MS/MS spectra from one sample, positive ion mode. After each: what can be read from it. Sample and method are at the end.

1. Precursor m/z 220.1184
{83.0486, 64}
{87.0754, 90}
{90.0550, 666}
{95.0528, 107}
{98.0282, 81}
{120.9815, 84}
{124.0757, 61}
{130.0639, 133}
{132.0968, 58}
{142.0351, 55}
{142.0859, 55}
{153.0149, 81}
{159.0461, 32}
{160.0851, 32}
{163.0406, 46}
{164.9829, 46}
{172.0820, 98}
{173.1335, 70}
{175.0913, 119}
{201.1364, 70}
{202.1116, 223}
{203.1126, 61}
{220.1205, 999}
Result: [M+H]+ of C9H17NO5; a weak lead is pantothenic acid, CC(C)(CO)C(O)C(=O)NCCC(=O)O or something close to it. Eluted at 1.4 min.

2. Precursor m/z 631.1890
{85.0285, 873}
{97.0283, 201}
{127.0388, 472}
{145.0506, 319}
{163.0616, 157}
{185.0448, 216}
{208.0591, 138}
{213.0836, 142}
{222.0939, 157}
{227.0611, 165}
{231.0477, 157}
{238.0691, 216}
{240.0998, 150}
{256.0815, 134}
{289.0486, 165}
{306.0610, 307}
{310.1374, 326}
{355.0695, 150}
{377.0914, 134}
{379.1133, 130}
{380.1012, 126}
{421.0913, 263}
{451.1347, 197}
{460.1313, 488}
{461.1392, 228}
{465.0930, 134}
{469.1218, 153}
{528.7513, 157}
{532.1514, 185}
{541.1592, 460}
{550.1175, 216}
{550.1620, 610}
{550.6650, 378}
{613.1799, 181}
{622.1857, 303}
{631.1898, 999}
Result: Neutral losses: H2O to 613.1799. By mass alone: 85.0285 C4H5O2+. Formula: undetermined. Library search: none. Eluted at 1.4 min.

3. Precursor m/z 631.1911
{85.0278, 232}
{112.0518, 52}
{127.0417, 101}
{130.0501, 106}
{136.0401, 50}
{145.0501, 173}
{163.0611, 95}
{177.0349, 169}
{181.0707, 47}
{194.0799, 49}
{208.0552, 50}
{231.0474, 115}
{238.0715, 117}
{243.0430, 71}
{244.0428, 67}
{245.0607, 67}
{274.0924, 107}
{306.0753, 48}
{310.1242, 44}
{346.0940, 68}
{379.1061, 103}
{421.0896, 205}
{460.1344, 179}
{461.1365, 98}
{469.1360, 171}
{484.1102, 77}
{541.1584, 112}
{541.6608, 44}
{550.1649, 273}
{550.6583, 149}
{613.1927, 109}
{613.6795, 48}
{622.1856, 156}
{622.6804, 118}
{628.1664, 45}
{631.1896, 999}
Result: Neutral losses: C6H10O5 to 469.1360. By mass alone: 130.0501 C5H8NO3+. Formula: undetermined. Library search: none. Eluted at 1.5 min.

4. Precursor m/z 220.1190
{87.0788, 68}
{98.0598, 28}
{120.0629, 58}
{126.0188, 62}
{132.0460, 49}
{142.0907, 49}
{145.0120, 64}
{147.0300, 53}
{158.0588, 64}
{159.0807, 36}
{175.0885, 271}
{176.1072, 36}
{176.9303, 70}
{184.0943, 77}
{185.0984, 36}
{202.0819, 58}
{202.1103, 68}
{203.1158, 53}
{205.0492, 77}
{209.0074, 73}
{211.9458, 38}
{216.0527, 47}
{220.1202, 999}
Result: Ion formula C9H18NO5+; adduct and structure open. This scan alone may not settle the call. Eluted at 1.4 min.

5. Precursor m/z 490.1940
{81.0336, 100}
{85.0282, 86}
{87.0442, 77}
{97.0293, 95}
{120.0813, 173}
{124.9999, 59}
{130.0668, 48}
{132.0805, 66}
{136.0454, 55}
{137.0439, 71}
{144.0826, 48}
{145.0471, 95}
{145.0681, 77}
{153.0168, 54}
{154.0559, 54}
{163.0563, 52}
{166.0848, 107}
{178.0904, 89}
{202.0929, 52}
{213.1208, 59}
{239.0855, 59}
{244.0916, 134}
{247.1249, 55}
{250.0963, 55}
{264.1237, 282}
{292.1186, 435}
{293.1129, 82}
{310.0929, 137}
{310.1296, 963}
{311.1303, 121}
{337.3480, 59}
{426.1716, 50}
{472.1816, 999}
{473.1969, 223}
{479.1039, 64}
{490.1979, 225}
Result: Ion formula probably C21H32NO12+. This scan alone may not settle the call. Confidence 0.68. Eluted at 1.5 min.
Assigned peaks: 81.0336 C5H5O+; 85.0282 C4H5O2+; 87.0442 C4H7O2+; 97.0293 C5H5O2+; 120.0813 C8H10N+; 130.0668 C9H8N+; 132.0805 C9H10N+; 137.0439 C4H9O5+; 239.0855 C19H11+; 264.1237 C14H18NO4+; 292.1186 C15H18NO5+ loss of C6H14O7; 310.0929 C14H16NO7+ loss of C7H16O5; 310.1296 C15H20NO6+ loss of C6H12O6; 472.1816 C21H30NO11+ loss of H2O; 490.1979 C21H32NO12+ (precursor)

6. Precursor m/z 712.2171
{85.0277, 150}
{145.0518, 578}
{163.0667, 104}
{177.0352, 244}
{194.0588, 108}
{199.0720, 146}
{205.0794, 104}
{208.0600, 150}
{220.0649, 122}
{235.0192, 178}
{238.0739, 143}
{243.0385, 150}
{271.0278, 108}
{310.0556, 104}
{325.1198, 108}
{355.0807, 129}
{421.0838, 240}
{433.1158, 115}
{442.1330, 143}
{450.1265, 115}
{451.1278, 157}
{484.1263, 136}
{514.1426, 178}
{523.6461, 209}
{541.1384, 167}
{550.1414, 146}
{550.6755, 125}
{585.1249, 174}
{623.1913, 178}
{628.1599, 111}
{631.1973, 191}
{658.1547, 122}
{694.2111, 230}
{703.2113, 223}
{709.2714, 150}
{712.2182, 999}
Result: Neutral losses: H2O to 694.2111. Formula: undetermined. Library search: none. Eluted at 1.6 min.

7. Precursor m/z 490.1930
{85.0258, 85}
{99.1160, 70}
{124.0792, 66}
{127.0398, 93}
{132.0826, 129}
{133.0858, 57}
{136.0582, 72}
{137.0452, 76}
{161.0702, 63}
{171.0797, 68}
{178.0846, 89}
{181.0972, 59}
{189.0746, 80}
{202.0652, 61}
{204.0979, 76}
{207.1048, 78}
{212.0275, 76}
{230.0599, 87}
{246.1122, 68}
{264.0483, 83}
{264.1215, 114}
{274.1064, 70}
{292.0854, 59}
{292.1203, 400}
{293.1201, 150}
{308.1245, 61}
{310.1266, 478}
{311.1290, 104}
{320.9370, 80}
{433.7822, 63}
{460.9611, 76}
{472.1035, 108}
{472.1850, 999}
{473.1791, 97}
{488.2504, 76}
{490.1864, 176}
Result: Ion formula probably C21H32NO12+. Confidence 0.64. Eluted at 1.4 min.
Assigned peaks: 99.1160 C7H15+; 127.0398 C6H7O3+; 137.0452 C4H9O5+; 171.0797 C12H11O+; 202.0652 C15H8N+; 246.1122 C14H16NO3+; 292.1203 C15H18NO5+ loss of C6H14O7; 293.1201 C19H17O3+ loss of C2H15NO9; 472.1850 C21H30NO11+ loss of H2O

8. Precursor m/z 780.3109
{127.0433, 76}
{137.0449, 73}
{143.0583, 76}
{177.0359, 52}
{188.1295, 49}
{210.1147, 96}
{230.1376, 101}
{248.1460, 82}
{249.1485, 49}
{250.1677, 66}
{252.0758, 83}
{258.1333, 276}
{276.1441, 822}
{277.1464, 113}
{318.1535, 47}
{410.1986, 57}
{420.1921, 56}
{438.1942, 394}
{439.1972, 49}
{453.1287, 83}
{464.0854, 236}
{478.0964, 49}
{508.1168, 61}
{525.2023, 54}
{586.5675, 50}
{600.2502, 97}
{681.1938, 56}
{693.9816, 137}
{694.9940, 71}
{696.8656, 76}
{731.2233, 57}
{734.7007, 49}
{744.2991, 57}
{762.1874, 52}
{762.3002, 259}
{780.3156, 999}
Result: Likely formula C30H53NO22 ([M+H]+, ion C30H54NO22+). Likely class: Organooxygen compounds. This scan alone may not settle the call. Confidence 0.81. Eluted at 1.4 min.
Assigned peaks: 137.0449 C4H9O5+; 188.1295 C9H18NO3+; 210.1147 C11H16NO3+; 248.1460 C18H18N+; 249.1485 C15H21O3+; 250.1677 C11H24NO5+; 258.1333 C12H20NO5+; 276.1441 C12H22NO6+; 318.1535 C14H24NO7+; 410.1986 C24H28NO5+; 453.1287 C17H25O14+; 508.1168 C15H26NO18+; 525.2023 C18H37O17+; 600.2502 C24H42NO16+ loss of C6H12O6; 744.2991 C30H50NO20+ loss of 2 H2O; 762.3002 C30H52NO21+ loss of H2O; 780.3156 C30H54NO22+ (precursor)

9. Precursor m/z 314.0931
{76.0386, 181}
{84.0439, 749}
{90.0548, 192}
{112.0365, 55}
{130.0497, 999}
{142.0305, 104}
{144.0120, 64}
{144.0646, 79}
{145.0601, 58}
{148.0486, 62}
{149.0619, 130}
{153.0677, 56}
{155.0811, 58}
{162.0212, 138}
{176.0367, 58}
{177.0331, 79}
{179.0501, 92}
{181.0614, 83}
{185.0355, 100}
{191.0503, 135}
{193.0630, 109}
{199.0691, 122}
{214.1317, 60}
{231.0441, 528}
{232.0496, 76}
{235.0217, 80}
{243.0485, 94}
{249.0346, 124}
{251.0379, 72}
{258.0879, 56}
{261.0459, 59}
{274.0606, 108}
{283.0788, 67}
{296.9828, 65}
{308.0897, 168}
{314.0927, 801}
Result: Candidate ion formulas, none certain: C16H13FN3O3+ (80% of fragment height). The first would be C16H12FN3O3 as [M+H]+. Assuming C16H13FN3O3+: fragments: 258.0879 C13H12N3O3+, 181.0614 C8H9N2O3+, 142.0305 C6H5FNO2+, 130.0497 C5H8NO3+, 84.0439 C4H6NO+, 76.0386 C2H6NO2+. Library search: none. Eluted at 1.6 min.

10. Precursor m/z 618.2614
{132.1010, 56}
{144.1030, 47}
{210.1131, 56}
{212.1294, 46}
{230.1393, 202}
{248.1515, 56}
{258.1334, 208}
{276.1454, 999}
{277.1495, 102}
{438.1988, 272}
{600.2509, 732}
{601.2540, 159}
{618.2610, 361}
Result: Likely formula C24H43NO17 ([M+H]+, ion C24H44NO17+). Confidence 0.86. Eluted at 1.5 min.
Assigned peaks: 144.1030 C7H14NO2+; 210.1131 C11H16NO3+; 212.1294 C11H18NO3+; 230.1393 C11H20NO4+; 248.1515 C11H22NO5+; 258.1334 C12H20NO5+; 276.1454 C12H22NO6+; 438.1988 C18H32NO11+ loss of C6H12O6; 600.2509 C24H42NO16+ loss of H2O; 618.2610 C24H44NO17+ (precursor)

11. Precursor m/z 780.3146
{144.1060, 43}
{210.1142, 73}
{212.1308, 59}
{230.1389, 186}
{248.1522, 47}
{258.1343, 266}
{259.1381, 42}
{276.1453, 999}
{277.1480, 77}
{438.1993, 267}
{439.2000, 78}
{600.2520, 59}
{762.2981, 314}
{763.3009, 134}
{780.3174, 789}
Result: Likely formula C30H53NO22 ([M+H]+, ion C30H54NO22+). Likely class: Organooxygen compounds. Confidence 0.87. Eluted at 1.6 min.
Assigned peaks: 210.1142 C11H16NO3+; 230.1389 C11H20NO4+; 258.1343 C12H20NO5+; 276.1453 C12H22NO6+; 438.1993 C18H32NO11+; 600.2520 C24H42NO16+ loss of C6H12O6; 780.3174 C30H54NO22+ (precursor)

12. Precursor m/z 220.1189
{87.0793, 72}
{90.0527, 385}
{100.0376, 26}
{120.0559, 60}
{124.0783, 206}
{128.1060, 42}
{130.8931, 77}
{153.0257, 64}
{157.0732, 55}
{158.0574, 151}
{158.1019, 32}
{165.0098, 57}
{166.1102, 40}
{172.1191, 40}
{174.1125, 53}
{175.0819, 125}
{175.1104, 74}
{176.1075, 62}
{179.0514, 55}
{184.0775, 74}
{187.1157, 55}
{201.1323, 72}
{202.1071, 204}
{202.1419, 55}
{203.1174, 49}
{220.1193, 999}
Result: Ion formula probably C9H18NO5+. Eluted at 1.4 min.

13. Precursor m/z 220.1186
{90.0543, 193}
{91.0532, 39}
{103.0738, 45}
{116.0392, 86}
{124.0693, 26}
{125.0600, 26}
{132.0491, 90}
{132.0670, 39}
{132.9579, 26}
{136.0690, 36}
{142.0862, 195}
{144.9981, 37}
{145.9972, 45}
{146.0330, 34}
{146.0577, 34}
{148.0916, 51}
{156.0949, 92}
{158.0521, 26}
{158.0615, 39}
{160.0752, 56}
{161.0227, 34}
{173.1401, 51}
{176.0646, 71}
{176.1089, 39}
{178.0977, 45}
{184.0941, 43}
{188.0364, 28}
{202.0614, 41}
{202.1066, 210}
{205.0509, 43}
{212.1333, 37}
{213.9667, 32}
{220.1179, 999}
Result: [M+H]+ of C9H17NO5; a weak lead is pantothenic acid, CC(C)(CO)C(O)C(=O)NCCC(=O)O or something close to it. Eluted at 1.5 min.

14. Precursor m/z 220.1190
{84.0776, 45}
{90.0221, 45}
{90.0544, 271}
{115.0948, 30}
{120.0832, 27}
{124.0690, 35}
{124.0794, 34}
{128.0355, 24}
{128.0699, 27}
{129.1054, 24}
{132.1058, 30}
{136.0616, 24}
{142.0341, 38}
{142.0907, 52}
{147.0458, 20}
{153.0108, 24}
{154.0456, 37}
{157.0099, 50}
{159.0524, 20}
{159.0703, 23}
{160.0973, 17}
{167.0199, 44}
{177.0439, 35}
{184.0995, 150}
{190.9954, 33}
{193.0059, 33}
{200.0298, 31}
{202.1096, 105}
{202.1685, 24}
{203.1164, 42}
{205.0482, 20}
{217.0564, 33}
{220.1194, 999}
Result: Likely formula C9H17NO5 ([M+H]+, ion C9H18NO5+). Eluted at 1.6 min.

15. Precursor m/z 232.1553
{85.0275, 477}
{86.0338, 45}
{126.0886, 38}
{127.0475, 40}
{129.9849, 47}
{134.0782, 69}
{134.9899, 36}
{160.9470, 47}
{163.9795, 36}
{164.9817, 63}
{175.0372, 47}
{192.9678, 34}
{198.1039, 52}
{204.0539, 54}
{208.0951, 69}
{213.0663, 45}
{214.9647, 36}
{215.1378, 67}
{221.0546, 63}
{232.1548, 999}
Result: Ion formula C11H22NO4+; adduct and structure open. Likely class: Fatty Acyls. This scan alone may not settle the call. Confidence 0.94. Eluted at 1.6 min.
Assigned peaks: 85.0275 C4H5O2+ loss of C7H17NO2; 232.1548 C11H22NO4+ (precursor)

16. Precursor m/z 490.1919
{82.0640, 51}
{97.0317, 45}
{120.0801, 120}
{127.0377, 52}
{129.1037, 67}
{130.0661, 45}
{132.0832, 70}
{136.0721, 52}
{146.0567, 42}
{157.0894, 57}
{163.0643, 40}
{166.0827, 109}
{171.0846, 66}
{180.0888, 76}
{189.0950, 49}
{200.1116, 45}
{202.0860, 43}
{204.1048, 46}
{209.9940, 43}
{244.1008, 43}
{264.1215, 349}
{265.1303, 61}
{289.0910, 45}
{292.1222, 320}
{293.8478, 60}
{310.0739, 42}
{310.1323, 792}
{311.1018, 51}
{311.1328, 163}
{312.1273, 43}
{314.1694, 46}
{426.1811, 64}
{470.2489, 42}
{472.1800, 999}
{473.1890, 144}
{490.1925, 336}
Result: Ion formula probably C21H32NO12+. This scan alone may not settle the call. Confidence 0.69. Eluted at 1.6 min.
Assigned peaks: 120.0801 C8H10N+; 130.0661 C9H8N+; 202.0860 C12H12NO2+; 265.1303 C11H21O7+; 289.0910 C12H17O8+; 472.1800 C21H30NO11+ loss of H2O; 473.1890 C21H31NO11+•; 490.1925 C21H32NO12+ (precursor)

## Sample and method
Species: Mus musculus
Instrument: maXis
Material: liver
Dataset: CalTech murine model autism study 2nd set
